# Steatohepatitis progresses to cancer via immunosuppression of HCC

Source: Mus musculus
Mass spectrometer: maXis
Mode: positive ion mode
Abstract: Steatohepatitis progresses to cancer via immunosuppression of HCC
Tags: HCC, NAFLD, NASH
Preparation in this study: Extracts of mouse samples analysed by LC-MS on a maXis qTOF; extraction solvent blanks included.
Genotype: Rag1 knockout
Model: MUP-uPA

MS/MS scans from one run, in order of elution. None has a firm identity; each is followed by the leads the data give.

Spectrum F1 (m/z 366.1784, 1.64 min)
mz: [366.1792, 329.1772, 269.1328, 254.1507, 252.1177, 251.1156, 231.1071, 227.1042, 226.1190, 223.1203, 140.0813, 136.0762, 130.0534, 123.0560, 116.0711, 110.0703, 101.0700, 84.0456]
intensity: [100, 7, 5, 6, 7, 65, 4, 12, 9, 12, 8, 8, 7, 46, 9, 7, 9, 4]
assignment: ["C16H24N5O5+ (precursor)", null, null, "C12H20N3O3+", null, "C11H15N4O3+", null, "C10H15N2O4+", "C10H16N3O3+", "C10H15N4O2+", "C6H10N3O+", "C8H10NO+", null, "C6H7N2O+", "C5H10NO2+", "C5H8N3+", null, "C4H6NO+"]
Annotation?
Best ion formula, uncertain: C16H24N5O5+. Estimated probability 0.61.
Candidates for C16H23N5O5 [M+H]+, with the chance of each: NC(=O)CCC(NC(=O)CCc1cnc[nH]1)C(=O)N1CCCC1C(=O)O (in silico) 19% | none of these 81%

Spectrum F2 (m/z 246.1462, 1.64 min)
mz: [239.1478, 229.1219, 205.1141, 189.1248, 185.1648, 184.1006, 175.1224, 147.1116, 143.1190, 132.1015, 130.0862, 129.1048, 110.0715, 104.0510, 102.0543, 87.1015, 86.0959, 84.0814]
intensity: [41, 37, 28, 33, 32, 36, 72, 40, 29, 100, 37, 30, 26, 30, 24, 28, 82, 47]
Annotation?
Losses from the precursor: NH3 to 229.1219. Formula candidates: C10H20N3O4+ 0.84. The first would be C10H19N3O4 as [M+H]+. If C10H20N3O4+: assigned ions: 229.1219 C10H17N2O4+, 189.1248 C8H17N2O3+, 143.1190 C7H15N2O+, 132.1015 C6H14NO2+, 130.0862 C6H12NO2+, 129.1048 C6H13N2O+, 110.0715 C5H8N3+, 104.0510 C7H6N+, 102.0543 C4H8NO2+, 86.0959 C5H12N+, 84.0814 C5H10N+. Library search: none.

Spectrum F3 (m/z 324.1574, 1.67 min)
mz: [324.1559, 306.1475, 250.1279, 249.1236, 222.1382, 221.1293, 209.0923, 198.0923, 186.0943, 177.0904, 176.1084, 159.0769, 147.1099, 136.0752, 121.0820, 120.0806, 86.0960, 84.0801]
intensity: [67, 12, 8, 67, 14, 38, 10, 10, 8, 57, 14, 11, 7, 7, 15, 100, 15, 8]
assignment: ["C15H22N3O5+ (precursor)", "C15H20N3O4+ loss of H2O", null, "C13H17N2O3+ loss of C2H5NO2", null, "C12H17N2O2+", "C10H13N2O3+", "C13H12NO+", "C12H12NO+", null, "C11H14NO+", "C6H11N2O3+", null, "C8H10NO+", null, "C8H10N+", "C5H12N+", "C5H10N+"]
What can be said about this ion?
Tentatively Phe-Thr-Gly, CC(O)C(NC(=O)C(N)Cc1ccccc1)C(=O)NCC(=O)O or a related isomer (C15H21N3O5, [M+H]+). Estimated probability 0.51.
Candidates for C15H21N3O5 [M+H]+, with the chance of each: Phe-Thr-Gly, CC(O)C(NC(=O)C(N)Cc1ccccc1)C(=O)NCC(=O)O 51% | none of these 49%

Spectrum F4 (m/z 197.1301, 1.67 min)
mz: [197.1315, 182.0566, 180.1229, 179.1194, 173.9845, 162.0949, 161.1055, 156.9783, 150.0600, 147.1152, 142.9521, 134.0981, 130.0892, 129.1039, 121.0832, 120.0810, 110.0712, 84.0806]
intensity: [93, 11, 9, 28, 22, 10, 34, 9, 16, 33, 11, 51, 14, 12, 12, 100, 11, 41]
assignment: ["C10H17N2O2+ (precursor)", null, null, "C10H15N2O+ loss of H2O", null, null, null, null, null, "C6H15N2O2+ loss of C4H2", null, "C9H12N+ loss of CH5NO2", null, "C6H13N2O+ loss of C4H4O", null, "C8H10N+ loss of C2H7NO2", null, "C5H10N+"]
Best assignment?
Best ion formula, uncertain: C10H17N2O2+. Estimated probability 0.59.

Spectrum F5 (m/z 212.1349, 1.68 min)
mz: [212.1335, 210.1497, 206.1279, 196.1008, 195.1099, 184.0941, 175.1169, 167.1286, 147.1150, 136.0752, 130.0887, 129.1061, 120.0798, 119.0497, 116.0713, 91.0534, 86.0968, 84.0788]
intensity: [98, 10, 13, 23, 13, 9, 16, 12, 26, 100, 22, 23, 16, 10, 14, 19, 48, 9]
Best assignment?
Losses from the precursor: NH3 to 195.1099. Fragments with one fitting formula: 86.0968 C5H12N+. Often a marker: 86.0968 (leucine or isoleucine immonium); isomers are possible. No confident formula. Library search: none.

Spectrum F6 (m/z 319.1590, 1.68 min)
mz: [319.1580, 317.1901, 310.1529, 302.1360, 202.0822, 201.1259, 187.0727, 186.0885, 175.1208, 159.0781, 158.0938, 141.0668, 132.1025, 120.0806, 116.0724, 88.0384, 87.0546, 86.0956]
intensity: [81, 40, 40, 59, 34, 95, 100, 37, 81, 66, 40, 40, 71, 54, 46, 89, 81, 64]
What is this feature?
Fragments with one fitting formula: 116.0724 C5H10NO2+, 88.0384 C3H6NO2+, 87.0546 C3H7N2O+, 86.0956 C5H12N+. Often a marker: 86.0956 (leucine or isoleucine immonium); isomers are possible. No confident formula. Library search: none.

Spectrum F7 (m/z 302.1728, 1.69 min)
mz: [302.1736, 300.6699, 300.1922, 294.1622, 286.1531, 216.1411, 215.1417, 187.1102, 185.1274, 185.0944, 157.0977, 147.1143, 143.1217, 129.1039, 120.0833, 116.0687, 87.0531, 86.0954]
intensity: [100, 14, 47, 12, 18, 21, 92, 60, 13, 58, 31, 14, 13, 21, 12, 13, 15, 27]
assignment: ["C13H24N3O5+ (precursor)", null, null, null, null, null, "C10H19N2O3+ loss of C3H5NO2", "C8H15N2O3+", "C9H17N2O2+", "C8H13N2O3+", "C7H13N2O2+", "C6H15N2O2+", null, "C6H13N2O+", "C8H10N+", null, null, "C5H12N+"]
Identity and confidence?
Best ion formula, uncertain: C13H24N3O5+. A better scan would help confirm this. Estimated probability 0.74.
Candidates for C13H23N3O5 [M+H]+, with the chance of each: Val-Ser-Pro, CC(C)C(N)C(=O)NC(CO)C(=O)N1CCCC1C(=O)O 24% | Val-Pro-Ser, CC(C)C(N)C(=O)N1CCCC1C(=O)NC(CO)C(=O)O 15% | none of these 61%

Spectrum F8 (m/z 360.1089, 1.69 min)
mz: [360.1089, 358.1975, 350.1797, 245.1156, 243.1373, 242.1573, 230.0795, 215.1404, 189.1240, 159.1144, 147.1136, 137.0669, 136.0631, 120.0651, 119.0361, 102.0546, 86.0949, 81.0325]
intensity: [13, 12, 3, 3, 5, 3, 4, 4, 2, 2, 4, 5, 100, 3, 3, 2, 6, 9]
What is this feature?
C12H19N5O6P+; most likely C12H18N5O6P as [M+H]+. No structure assigned. Estimated probability 0.87.
Candidates for C12H18N5O6P [M+H]+, with the chance of each: CCOP(=O)(O)OCC1OC(n2cnc3c(N)ncnc32)CC1O 44% | none of these 56%

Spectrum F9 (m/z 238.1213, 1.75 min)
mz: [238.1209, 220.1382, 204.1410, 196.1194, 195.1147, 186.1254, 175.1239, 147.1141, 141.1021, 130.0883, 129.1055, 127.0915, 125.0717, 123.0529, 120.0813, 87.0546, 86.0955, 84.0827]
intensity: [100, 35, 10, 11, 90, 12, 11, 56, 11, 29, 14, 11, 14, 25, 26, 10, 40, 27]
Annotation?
Losses from the precursor: HNCO to 195.1147. Fragments with one fitting formula: 87.0546 C3H7N2O+, 86.0955 C5H12N+, 84.0827 C5H10N+. Often a marker: 86.0955 (leucine or isoleucine immonium), 84.0827 (lysine or pipecolate immonium); isomers are possible. No confident formula. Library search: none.

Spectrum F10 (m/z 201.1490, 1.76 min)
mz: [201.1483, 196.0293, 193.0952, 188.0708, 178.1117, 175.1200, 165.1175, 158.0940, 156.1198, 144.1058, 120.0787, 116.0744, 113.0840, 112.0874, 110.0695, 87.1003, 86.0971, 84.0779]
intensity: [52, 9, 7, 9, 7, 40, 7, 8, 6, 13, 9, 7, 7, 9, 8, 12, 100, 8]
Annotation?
No confident formula. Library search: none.

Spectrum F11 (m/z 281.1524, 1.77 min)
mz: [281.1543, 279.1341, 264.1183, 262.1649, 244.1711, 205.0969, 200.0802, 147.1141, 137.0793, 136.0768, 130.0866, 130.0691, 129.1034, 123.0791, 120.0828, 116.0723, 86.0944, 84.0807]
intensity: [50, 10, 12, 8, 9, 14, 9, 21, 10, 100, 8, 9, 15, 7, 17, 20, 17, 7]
assignment: ["C14H21N2O4+ (precursor)", null, null, null, null, "C11H13N2O2+ loss of C3H8O2", null, "C6H15N2O2+", null, "C8H10NO+", "C6H12NO2+", null, "C6H13N2O+", null, "C8H10N+", "C5H10NO2+", null, "C5H10N+"]
Identity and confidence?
Best ion formula, uncertain: C14H21N2O4+. Likely class: Carboxylic acids and derivatives. Estimated probability 0.59.
Candidates for C14H20N2O4 [M+H]+, with the chance of each: Tyrosyl-Valine, CC(C)C(NC(=O)C(N)Cc1ccc(O)cc1)C(=O)O 13% | none of these 87%

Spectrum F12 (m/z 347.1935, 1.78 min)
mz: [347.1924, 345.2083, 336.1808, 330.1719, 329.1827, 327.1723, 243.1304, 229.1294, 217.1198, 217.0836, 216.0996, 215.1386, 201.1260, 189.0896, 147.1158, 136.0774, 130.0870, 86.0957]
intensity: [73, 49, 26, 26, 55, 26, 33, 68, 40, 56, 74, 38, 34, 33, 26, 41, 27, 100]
assignment: ["C14H27N4O6+ (precursor)", null, null, null, "C14H25N4O5+ loss of H2O", null, "C6H19N4O6+", "C9H17N4O3+", "C9H17N2O4+", "C8H13N2O5+", "C8H14N3O4+", "C10H19N2O3+", "C9H17N2O3+", "C7H13N2O4+", "C11H15+", "C8H10NO+", "C6H12NO2+", "C5H12N+"]
What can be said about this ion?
Best ion formula, uncertain: C14H27N4O6+. A better scan would help confirm this. Estimated probability 0.79.
Candidates, with the chance of each: Ser-Gln-Leu, CC(C)CC(NC(=O)C(CCC(N)=O)NC(=O)C(N)CO)C(=O)O as [M+H]+ 10% | Ser-Gln-Ile, CCC(C)C(NC(=O)C(CCC(N)=O)NC(=O)C(N)CO)C(=O)O as [M+H]+ 4% | COC(=O)C=CC(=O)NCC(NC(=O)C(N)CC(C)C)C(=O)O as [M+NH4]+ 3% | none of these 83%

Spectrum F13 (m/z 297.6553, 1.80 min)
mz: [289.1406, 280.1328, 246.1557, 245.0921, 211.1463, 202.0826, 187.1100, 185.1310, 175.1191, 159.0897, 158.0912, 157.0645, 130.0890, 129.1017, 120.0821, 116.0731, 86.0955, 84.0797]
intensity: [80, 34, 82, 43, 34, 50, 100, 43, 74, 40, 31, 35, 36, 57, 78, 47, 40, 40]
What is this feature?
Fragments with one fitting formula: 86.0955 C5H12N+, 84.0797 C5H10N+. Often a marker: 86.0955 (leucine or isoleucine immonium), 84.0797 (lysine or pipecolate immonium); isomers are possible. No confident formula. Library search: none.

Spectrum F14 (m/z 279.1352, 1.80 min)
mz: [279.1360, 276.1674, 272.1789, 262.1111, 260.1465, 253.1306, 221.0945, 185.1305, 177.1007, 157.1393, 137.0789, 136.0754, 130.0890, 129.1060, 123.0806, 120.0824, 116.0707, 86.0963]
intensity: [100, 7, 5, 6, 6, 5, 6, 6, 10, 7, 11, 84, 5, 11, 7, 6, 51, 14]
assignment: [null, null, null, "C14H16NO4+ loss of NH3", null, null, "C11H13N2O3+ loss of C3H6O", null, null, null, null, "C8H10NO+", null, null, "C8H11O+", "C8H10N+", "C5H10NO2+", "C5H12N+"]
Identity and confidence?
C14H19N2O4+; most likely C14H18N2O4 as [M+H]+. No structure assigned. Likely class: Carboxylic acids and derivatives. Estimated probability 0.89.
Candidates for C14H18N2O4 [M+H]+, with the chance of each: tyrosyl-proline, NC(Cc1ccc(O)cc1)C(=O)N1CCCC1C(=O)O 14% | none of these 86%

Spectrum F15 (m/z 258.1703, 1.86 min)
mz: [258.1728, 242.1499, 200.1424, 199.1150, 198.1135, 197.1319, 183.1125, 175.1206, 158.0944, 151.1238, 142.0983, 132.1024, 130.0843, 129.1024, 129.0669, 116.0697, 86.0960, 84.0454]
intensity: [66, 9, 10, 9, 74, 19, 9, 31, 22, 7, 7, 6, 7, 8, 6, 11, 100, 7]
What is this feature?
Fragments with one fitting formula: 116.0697 C5H10NO2+, 86.0960 C5H12N+, 84.0454 C4H6NO+. Often a marker: 86.0960 (leucine or isoleucine immonium); isomers are possible. Formula candidates: C13H24NO4+ 0.50. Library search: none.
